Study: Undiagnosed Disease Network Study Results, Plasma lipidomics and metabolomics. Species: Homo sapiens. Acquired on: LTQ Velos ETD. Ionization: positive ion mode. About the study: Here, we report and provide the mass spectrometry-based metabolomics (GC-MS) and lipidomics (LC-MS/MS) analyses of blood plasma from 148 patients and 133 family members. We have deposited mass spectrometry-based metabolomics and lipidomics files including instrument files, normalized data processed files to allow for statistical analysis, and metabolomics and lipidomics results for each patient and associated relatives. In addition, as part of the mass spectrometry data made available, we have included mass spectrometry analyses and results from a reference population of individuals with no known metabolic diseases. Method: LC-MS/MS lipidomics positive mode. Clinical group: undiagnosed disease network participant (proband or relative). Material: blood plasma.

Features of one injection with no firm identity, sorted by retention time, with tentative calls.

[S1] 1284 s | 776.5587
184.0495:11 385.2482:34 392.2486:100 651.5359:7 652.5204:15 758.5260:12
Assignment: Ion formula probably C45H79NO7P+. A better scan would help confirm this. (p = 0.70).
Assigned peaks: 651.5359: C43H71O4+; 758.5260: C45H75O7P+•

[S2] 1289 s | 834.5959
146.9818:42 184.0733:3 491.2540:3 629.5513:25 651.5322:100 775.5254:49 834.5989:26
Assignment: Ion formula probably C46H86NNaO8P+. (p = 0.59).
Assigned peaks: 146.9818: C2H5NaO4P+; 629.5513: C41H73O4+; 775.5254: C43H77NaO8P+ (C3H9N lost); 834.5989: precursor

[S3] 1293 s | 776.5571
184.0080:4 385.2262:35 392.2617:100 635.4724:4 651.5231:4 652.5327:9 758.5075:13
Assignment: Ion formula probably C45H79NO7P+. A better scan would help confirm this. (p = 0.83).
Assigned peaks: 385.2262: C23H31NO4+•

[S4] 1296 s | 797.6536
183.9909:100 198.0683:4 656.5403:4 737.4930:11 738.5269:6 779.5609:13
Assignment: Ion formula probably C46H90N2O6P+. A better scan would help confirm this.

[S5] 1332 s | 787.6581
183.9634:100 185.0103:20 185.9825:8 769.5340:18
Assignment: Ion formula probably C45H90N2O6P+. The selected precursor is its M+2 isotope peak.

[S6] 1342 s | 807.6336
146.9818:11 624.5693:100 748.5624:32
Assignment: Tentatively the lipid SM 40:2;O2 (C45H89N2O6P, [M+Na]+). (p = 0.51).
Assigned peaks: 146.9818: C2H5NaO4P+; 748.5624: C42H80NNaO6P+ (C3H9N lost)

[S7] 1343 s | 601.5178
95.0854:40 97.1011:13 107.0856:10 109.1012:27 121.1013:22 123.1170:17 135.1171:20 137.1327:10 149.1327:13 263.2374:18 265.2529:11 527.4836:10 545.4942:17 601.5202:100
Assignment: Ion formula probably C39H69O4+. (p = 0.85).
Assigned peaks: 95.0854: C7H11+; 97.1011: C7H13+; 107.0856: C8H11+; 109.1012: C8H13+; 121.1013: C9H13+; 123.1170: C9H15+; 135.1171: C10H15+; 137.1327: C10H17+; 149.1327: C11H17+; 263.2374: C18H31O+; 265.2529: C18H33O+; 527.4836: C36H63O2+ (C3H6O2 lost); 545.4942: C36H65O3+ (C3H4O lost); 601.5202: precursor

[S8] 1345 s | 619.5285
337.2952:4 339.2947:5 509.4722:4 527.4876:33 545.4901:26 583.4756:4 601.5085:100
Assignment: Ion formula probably C39H71O5+. A better scan would help confirm this. Much of the strong signal is not assigned to this ion.
